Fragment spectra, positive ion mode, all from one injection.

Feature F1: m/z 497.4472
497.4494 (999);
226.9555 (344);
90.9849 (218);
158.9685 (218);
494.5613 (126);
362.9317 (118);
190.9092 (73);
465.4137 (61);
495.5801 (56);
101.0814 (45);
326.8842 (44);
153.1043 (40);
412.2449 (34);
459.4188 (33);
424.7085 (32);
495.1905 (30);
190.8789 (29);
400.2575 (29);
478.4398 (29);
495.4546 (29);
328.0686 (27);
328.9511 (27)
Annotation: Low-mass fragments fit 101.0814 C3H9N4+. No confident formula. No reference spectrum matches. tR 9.8 min.

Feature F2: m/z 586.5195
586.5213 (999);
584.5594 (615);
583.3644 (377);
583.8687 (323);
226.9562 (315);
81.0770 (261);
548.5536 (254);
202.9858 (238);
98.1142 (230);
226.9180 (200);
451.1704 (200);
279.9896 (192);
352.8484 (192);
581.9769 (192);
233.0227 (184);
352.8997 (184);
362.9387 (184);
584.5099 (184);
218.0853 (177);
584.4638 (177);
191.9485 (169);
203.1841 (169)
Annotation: The ion is C36H69NNaO3+. This ion alone may not settle the call. Much of the strong signal is not assigned to this ion. tR 9.8 min.

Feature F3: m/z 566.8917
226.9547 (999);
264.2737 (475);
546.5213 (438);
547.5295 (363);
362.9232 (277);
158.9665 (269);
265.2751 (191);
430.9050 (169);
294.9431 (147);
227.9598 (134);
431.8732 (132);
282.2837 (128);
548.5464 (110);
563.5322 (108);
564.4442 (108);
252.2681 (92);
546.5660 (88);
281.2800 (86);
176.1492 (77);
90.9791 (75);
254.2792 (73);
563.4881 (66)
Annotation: Reads as inorganic or metal-containing ion. This scan alone may not settle the call. (p = 0.70). tR 9.8 min.

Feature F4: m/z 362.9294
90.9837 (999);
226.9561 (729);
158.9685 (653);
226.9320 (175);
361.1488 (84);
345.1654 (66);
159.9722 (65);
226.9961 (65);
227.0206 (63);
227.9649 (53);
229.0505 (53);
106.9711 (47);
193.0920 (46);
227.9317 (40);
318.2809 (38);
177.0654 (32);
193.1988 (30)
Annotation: Reads as inorganic or metal-containing ion. (p = 0.80). tR 9.9 min.

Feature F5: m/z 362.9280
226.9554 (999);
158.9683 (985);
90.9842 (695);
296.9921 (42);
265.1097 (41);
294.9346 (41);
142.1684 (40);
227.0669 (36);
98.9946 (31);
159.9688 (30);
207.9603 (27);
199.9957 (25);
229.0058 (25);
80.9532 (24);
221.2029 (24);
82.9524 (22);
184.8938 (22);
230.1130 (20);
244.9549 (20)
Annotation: Reads as inorganic or metal-containing ion. (p = 0.80). tR 9.9 min.

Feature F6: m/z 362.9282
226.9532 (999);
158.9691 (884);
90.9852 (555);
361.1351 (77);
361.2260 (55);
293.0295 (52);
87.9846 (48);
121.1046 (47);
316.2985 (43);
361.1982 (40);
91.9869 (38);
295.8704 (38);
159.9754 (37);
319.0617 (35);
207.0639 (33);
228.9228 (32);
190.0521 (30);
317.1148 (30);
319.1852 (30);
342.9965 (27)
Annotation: Reads as inorganic or metal-containing ion. (p = 0.80). tR 9.9 min.

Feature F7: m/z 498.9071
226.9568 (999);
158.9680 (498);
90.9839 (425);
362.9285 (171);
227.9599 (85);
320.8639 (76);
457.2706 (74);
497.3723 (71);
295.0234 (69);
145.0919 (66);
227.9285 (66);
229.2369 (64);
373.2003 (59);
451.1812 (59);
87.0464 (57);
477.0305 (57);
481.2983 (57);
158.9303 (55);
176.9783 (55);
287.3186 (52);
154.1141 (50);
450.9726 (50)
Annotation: Reads as inorganic or metal-containing ion. This scan alone may not settle the call. (p = 0.56). tR 9.9 min.

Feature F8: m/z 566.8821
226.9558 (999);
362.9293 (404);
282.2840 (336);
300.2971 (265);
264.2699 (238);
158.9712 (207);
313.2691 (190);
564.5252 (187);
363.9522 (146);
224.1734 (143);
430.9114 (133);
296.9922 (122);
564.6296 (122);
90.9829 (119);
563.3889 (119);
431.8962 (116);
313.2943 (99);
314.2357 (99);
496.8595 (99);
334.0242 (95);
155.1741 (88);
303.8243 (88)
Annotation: Reads as inorganic or metal-containing ion. This scan alone may not settle the call. (p = 0.61). tR 9.9 min.

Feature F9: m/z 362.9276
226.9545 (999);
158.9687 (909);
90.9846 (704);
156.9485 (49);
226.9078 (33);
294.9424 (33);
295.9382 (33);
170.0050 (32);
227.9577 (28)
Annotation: Reads as inorganic or metal-containing ion. (p = 0.80). tR 10.0 min.

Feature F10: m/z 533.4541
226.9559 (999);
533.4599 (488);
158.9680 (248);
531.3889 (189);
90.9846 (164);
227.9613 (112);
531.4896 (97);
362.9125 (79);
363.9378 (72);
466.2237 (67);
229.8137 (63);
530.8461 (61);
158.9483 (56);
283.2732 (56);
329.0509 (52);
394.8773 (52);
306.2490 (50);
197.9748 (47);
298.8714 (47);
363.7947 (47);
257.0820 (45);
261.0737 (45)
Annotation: The ion is C32H62NaO4+. This ion alone may not settle the call. Much of the strong signal is not assigned to this ion. tR 10.0 min.

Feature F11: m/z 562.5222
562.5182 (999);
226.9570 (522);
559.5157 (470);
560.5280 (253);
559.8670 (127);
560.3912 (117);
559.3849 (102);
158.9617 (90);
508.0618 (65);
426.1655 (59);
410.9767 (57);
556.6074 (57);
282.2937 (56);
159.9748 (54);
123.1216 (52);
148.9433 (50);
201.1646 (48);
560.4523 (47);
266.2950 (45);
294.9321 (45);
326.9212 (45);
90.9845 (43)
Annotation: Best ion formula, uncertain: C36H68NO3+. This scan alone may not settle the call. tR 10.0 min.

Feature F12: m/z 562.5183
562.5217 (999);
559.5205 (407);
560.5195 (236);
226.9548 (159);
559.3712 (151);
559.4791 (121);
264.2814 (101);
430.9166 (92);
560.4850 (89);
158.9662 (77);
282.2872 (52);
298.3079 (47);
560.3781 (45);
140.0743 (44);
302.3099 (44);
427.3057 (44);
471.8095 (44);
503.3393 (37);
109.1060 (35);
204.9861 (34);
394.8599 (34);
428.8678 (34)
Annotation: Best ion formula, uncertain: C36H68NO3+. This scan alone may not settle the call. tR 10.0 min.

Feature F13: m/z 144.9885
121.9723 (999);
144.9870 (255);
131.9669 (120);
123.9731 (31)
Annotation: Reads as inorganic or metal-containing ion. (p = 0.80). tR 10.1 min.

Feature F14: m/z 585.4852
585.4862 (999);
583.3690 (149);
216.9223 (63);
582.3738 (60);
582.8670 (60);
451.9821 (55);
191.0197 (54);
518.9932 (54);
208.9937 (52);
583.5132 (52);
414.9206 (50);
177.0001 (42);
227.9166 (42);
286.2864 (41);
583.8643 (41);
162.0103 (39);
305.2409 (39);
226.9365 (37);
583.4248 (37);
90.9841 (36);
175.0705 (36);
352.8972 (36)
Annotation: Best ion formula, uncertain: C36H66NaO4+. This scan alone may not settle the call. tR 10.1 min.

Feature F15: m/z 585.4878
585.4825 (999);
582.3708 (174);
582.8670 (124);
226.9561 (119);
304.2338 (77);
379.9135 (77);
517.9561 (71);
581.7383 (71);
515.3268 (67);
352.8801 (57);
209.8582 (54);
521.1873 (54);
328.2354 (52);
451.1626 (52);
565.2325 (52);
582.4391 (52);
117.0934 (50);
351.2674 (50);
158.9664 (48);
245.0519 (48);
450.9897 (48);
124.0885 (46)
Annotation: The ion is C36H66NaO4+. This scan alone may not settle the call. tR 10.1 min.

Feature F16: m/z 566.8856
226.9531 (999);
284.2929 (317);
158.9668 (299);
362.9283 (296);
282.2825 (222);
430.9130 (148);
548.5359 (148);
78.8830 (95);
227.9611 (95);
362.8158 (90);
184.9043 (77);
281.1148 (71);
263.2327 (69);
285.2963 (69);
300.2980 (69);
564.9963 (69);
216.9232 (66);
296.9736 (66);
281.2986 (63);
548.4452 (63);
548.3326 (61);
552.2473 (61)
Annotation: Reads as inorganic or metal-containing ion. This scan alone may not settle the call. (p = 0.65). tR 10.1 min.

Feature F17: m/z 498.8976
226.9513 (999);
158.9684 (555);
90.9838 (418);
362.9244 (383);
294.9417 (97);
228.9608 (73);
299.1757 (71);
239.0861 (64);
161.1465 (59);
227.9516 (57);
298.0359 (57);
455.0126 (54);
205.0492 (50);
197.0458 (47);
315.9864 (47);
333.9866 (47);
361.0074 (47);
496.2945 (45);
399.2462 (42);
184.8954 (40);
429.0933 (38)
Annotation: Reads as inorganic or metal-containing ion. (p = 0.80). tR 10.1 min.

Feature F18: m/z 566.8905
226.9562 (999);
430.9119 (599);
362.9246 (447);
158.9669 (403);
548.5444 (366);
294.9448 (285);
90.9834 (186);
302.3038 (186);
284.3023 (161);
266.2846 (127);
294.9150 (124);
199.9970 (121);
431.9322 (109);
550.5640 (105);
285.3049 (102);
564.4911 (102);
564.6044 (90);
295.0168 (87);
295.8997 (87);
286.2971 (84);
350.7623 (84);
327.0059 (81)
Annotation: Reads as inorganic or metal-containing ion. This scan alone may not settle the call. (p = 0.75). tR 10.1 min.

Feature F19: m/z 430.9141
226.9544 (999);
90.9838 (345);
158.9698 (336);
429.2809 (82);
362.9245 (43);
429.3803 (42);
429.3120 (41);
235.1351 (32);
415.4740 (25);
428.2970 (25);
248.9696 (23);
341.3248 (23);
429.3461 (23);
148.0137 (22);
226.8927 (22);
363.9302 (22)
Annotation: Reads as inorganic or metal-containing ion. (p = 0.80). tR 10.2 min.

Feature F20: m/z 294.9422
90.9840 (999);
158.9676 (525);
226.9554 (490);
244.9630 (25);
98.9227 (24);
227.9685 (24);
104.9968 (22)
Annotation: Reads as inorganic or metal-containing ion. (p = 0.80). tR 10.2 min.

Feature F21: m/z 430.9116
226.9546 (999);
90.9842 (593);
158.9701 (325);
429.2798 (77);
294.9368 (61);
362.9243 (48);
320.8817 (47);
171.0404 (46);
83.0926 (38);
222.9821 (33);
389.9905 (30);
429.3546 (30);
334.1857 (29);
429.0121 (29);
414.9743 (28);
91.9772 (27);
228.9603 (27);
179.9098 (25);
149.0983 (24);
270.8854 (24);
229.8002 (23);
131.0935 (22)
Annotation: Reads as inorganic or metal-containing ion. (p = 0.80). tR 10.2 min.

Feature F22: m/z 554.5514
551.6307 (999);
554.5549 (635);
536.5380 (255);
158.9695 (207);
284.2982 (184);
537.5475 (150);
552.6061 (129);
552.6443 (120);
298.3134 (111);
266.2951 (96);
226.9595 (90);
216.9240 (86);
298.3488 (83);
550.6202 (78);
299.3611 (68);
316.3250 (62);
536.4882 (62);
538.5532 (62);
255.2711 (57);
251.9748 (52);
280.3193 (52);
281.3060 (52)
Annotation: Best ion formula, uncertain: C35H72NO3+. Much of the strong signal is not assigned to this ion. tR 10.2 min.

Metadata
Source: Homo sapiens
Acquired on: impact
Study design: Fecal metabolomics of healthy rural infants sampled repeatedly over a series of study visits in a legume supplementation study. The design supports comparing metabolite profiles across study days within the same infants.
Extract: ethanol-water (9:1)
Material: feces
Time: day 2
Method: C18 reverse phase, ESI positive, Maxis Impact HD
Clinical group: healthy
Title: Malawi Legume Study
Accession: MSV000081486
